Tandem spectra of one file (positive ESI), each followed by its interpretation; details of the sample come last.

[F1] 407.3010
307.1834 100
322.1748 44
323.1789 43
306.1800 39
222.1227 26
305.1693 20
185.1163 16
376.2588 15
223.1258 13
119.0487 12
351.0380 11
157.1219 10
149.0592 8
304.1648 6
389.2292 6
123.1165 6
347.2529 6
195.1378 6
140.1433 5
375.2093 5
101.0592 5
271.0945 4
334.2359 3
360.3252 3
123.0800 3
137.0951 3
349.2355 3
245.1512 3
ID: Precursor loses CH5N to 376.2588. Low-mass fragments fit 140.1433 C9H18N+, 123.1165 C9H15+. Formula: undetermined. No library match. RT = 10.1 min

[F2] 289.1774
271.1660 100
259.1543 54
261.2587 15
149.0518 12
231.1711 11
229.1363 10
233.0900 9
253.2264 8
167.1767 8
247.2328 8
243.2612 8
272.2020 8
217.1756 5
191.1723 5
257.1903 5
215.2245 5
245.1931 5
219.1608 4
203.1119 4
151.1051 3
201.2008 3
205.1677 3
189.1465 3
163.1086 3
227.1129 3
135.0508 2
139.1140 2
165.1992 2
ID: Precursor loses H2O to 271.1660. Ranked ion formulas (unconfirmed): C13H25N2O5+ (score 0.26, explains 32%). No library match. RT = 10.1 min

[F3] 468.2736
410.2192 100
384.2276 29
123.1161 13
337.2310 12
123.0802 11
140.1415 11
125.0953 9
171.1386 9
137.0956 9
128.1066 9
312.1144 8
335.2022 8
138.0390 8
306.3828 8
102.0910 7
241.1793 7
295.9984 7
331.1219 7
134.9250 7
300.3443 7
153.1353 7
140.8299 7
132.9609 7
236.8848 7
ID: Low-mass fragments fit 171.1386 C10H19O2+, 123.1161 C9H15+. Formula: undetermined. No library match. RT = 10.2 min

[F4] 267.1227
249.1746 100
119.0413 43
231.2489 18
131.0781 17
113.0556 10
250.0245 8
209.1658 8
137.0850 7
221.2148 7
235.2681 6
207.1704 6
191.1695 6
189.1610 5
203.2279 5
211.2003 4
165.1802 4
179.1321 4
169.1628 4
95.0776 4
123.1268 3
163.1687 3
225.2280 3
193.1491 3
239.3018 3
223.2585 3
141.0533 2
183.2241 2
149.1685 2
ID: Ion formula probably C14H19O5+. This scan alone may not settle the call. Much of the strong signal is not assigned to this ion. RT = 10.3 min

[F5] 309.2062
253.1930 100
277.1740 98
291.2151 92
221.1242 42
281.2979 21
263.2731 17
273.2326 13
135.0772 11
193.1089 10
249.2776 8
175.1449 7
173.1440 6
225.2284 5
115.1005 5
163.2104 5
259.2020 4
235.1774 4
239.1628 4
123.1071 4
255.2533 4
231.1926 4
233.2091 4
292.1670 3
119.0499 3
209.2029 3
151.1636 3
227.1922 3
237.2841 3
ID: Ion formula probably C18H29O4+. This scan alone may not settle the call. Much of the strong signal is not assigned to this ion. RT = 10.3 min

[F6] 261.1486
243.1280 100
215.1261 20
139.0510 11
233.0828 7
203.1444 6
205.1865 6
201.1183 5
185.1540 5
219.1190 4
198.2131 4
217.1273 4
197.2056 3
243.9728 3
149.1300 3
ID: Ion formula C16H21O3+; adduct and structure open. This scan alone may not settle the call. Much of the strong signal is not assigned to this ion. RT = 10.4 min

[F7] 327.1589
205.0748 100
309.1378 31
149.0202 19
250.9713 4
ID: Ion formula C20H23O4+; adduct and structure open. This scan alone may not settle the call. Much of the strong signal is not assigned to this ion. RT = 10.4 min

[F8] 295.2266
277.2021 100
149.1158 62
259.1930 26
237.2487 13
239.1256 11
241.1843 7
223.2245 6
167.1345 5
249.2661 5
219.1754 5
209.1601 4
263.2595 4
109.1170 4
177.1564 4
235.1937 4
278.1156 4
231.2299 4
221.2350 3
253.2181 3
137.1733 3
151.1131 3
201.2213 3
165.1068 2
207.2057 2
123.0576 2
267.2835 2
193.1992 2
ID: Ion formula probably C18H31O3+. This scan alone may not settle the call. Much of the strong signal is not assigned to this ion. RT = 10.5 min

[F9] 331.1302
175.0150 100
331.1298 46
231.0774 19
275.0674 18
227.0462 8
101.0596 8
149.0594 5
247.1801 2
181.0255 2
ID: Ion formula probably C15H24O6P+. Estimated probability 0.50. RT = 10.6 min.
Peaks: 331.1298 C15H24O6P+ (precursor) | 275.0674 C11H16O6P+ (loss of C4H8) | 231.0774 C10H16O4P+ | 227.0462 C10H12O4P+ | 175.0150 C6H8O4P+ | 149.0594 C9H9O2+ | 101.0596 C5H9O2+
Candidates for C15H23O6P [M+H]+, with the chance of each: 0.15 CCCCOP(=O)(OCC1(CO)COC1)Oc1ccccc1 (in silico) | 0.85 none of these

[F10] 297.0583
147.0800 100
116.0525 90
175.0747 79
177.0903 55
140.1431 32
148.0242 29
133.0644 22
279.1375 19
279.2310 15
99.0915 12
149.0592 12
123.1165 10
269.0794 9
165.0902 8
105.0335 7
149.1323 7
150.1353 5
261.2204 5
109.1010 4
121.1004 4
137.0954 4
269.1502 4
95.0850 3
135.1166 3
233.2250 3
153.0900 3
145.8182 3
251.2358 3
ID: Formula: undetermined. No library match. RT = 10.7 min

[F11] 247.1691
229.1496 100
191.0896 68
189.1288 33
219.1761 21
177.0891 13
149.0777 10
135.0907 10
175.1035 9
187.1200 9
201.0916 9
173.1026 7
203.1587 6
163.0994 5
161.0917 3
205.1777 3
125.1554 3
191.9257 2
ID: Ion formula C16H23O2+; adduct and structure open. This scan alone may not settle the call. Much of the strong signal is not assigned to this ion. RT = 10.7 min

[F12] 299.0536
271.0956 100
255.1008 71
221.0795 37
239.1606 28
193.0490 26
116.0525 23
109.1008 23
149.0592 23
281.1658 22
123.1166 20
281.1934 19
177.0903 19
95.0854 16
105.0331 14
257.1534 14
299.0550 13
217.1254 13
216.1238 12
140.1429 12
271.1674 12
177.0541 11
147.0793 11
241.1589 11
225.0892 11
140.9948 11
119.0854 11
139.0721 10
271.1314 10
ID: Low-mass fragments fit 95.0854 C7H11+. Formula: undetermined. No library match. RT = 10.7 min

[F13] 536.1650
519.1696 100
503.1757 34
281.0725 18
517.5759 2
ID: Reads as siloxane background ion. This scan alone may not settle the call. Estimated probability 0.93. RT = 10.8 min

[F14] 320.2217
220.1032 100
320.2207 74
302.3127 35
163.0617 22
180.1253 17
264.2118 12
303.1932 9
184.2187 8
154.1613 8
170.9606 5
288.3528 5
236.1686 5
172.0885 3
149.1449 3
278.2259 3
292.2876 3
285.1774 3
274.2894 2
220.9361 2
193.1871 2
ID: Ion formula probably C19H30NO3+. Much of the strong signal is not assigned to this ion. RT = 10.8 min

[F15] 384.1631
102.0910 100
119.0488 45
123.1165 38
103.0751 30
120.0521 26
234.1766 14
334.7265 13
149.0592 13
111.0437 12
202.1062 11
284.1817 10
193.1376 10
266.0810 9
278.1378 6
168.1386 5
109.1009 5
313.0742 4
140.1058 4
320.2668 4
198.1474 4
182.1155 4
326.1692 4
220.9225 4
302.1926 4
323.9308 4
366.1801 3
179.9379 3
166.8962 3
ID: Low-mass fragments fit 168.1386 C10H18NO+, 123.1165 C9H15+. Formula: undetermined. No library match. RT = 10.9 min

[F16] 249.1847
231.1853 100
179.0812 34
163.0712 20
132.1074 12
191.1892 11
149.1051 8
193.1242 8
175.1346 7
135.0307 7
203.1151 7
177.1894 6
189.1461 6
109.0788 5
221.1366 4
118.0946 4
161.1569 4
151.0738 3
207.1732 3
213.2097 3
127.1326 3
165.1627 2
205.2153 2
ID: Ion formula C16H25O2+; adduct and structure open. This scan alone may not settle the call. Much of the strong signal is not assigned to this ion. RT = 11.0 min

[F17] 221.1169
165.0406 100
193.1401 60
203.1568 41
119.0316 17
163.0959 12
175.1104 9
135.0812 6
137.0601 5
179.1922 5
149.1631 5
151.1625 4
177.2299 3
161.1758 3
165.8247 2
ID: Ion formula C13H17O3+; adduct and structure open. This scan alone may not settle the call. Much of the strong signal is not assigned to this ion. RT = 11.1 min

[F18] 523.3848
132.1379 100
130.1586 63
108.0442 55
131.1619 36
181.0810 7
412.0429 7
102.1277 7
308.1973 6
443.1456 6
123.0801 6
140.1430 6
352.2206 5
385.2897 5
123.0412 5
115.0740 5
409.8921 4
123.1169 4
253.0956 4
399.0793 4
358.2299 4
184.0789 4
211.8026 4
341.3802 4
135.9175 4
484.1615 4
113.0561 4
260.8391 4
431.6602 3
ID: Low-mass fragments fit 140.1430 C9H18N+, 132.1379 C7H18NO+, 130.1586 C8H20N+, 102.1277 C6H16N+. Formula: undetermined. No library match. RT = 11.1 min

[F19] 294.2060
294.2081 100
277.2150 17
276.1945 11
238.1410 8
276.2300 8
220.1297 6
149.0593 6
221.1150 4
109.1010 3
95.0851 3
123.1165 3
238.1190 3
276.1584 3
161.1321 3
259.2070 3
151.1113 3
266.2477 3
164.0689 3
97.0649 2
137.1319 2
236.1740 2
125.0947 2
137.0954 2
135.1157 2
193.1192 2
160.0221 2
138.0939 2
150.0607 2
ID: Ion C17H28NO3+, likely [M+H]+ of C17H27NO3; structure open. RT = 11.4 min

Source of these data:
Organism or sample type: Homo sapiens
Acquired on: LTQ Orbitrap Velos
Method: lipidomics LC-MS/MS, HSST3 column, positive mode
Treatment: icMERS-CoV infection
Time: 36 h
Material: primary lung fibroblasts
Data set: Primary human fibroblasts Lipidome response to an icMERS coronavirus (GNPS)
